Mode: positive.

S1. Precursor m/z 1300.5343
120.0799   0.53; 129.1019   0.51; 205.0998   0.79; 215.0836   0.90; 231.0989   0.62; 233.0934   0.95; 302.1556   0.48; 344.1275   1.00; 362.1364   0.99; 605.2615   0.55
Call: No confident formula. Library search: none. Retention time: 7.7 min.

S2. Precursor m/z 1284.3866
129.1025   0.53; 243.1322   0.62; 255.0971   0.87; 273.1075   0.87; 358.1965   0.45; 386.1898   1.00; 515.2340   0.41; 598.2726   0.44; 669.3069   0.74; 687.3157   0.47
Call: No confident formula. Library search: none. Retention time: 7.9 min.

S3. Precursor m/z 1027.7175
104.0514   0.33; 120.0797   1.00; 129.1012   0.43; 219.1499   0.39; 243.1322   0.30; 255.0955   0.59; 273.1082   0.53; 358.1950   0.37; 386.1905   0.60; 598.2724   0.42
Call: No confident formula. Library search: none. Retention time: 7.9 min.

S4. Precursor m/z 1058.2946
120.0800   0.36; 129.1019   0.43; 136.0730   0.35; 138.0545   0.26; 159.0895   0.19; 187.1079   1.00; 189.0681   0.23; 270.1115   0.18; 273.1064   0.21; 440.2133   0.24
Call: No confident formula. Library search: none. Retention time: 8.0 min.

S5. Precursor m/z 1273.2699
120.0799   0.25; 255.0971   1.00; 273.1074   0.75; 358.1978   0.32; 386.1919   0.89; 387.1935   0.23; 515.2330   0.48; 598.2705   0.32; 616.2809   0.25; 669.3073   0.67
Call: No confident formula. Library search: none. Retention time: 8.0 min.

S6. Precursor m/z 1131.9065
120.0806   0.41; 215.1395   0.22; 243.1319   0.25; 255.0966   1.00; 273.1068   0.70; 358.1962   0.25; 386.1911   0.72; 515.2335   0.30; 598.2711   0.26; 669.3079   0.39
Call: No confident formula. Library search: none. Retention time: 8.0 min.

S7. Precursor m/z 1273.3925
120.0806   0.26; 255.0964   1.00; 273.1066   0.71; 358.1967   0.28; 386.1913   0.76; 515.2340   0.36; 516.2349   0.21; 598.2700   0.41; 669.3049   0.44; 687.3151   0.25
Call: No confident formula. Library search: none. Retention time: 8.1 min.

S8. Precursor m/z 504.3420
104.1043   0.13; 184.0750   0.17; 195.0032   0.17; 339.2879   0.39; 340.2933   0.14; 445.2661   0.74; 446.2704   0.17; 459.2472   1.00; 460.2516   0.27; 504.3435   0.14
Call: Best ion formula, uncertain: C24H52NNaO6P+. The call may need more than this one scan. Retention time: 8.8 min.

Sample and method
Organism or sample type: Homo sapiens
MS platform: maXis
Study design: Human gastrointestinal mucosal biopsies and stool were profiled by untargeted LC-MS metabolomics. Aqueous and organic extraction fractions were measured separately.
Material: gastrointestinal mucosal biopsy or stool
Method: aqueous extract, maXis
Title: Human dataset
